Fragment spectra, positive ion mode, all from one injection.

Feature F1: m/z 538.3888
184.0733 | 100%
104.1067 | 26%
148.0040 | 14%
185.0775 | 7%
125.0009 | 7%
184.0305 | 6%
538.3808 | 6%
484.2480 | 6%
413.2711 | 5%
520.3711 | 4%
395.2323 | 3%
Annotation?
Tentatively the lipid LPC 19:0 (C27H56NO7P, [M+H]+). RT 6.7 min.
Peaks: 538.3808 C27H57NO7P+ (precursor); 184.0733 C5H15NO4P+; 125.0009 C2H6O4P+; 104.1067 C5H14NO+

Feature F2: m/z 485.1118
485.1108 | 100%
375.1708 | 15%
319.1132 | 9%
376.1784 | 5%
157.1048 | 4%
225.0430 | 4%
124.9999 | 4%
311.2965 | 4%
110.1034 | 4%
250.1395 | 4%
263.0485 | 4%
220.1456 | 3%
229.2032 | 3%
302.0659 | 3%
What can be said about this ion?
Ion formula probably C23H21F3N2NaO3S+. This ion alone may not settle the call. RT 7.1 min.

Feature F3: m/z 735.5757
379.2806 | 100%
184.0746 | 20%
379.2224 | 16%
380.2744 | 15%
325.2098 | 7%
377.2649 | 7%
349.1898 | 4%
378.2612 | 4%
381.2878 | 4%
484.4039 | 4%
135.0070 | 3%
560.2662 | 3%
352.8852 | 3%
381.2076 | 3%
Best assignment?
Ion formula probably C42H80NaO8+. This scan alone may not settle the call. RT 7.3 min.

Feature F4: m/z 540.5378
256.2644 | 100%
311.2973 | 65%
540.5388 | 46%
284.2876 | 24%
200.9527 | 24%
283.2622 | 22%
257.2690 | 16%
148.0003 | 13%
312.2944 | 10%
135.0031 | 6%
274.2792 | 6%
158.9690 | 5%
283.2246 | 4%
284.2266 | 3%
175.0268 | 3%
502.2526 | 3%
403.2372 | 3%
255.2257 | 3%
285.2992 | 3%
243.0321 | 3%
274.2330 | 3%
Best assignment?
Ion formula probably C34H70NO3+. This scan alone may not settle the call. RT 7.9 min.

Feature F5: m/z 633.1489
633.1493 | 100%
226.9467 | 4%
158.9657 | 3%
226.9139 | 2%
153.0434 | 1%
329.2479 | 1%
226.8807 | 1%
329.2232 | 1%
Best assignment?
Likely siloxane background ion. This scan alone may not settle the call. RT 8.1 min.

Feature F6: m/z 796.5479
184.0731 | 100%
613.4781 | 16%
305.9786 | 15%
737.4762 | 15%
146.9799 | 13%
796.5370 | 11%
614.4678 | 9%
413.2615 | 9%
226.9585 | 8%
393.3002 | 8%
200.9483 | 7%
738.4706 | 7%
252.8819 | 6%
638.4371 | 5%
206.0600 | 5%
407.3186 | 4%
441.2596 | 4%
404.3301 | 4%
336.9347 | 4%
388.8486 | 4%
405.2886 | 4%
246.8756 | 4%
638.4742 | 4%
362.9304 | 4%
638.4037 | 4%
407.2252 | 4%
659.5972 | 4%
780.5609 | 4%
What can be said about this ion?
C44H79NO9P+; most likely C44H78NO9P as [M+H]+. No structure assigned. RT 8.2 min.
Peaks: 738.4706 C40H69NO9P+; 737.4762 C41H70O9P+; 638.4371 C32H65NO9P+; 441.2596 C20H42O8P+; 393.3002 C24H41O4+; 226.9585 C4H4O9P+; 206.0600 C14H8NO+; 184.0731 C5H15NO4P+

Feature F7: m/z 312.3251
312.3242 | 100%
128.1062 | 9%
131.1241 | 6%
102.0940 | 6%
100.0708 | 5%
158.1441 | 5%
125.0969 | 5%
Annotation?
The ion is C20H42NO+. This scan alone may not settle the call. RT 8.2 min.

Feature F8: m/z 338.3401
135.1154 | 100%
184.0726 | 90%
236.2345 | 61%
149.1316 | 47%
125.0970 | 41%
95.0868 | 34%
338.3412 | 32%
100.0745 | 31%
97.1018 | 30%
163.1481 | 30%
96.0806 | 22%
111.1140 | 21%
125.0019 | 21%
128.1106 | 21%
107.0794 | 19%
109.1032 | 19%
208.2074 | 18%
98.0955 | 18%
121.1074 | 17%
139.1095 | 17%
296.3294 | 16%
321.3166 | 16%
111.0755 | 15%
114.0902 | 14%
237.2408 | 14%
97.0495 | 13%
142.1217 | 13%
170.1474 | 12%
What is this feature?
Neutral losses: C2H2O to 296.3294. By mass alone: 125.0970 C8H13O+, 98.0955 C6H12N+, 97.1018 C7H13+, 97.0495 C3H5N4+, 95.0868 C7H11+. No confident formula. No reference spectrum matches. RT 8.3 min.

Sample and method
Source given for the study: animalia
MS platform: maXis
Preparation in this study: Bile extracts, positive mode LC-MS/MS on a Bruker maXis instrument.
Material: bile
Method: positive mode LC-MS/MS, maXis
Data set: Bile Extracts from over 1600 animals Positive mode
Keywords: Bile Acids, Animals, Bile Salts
Repository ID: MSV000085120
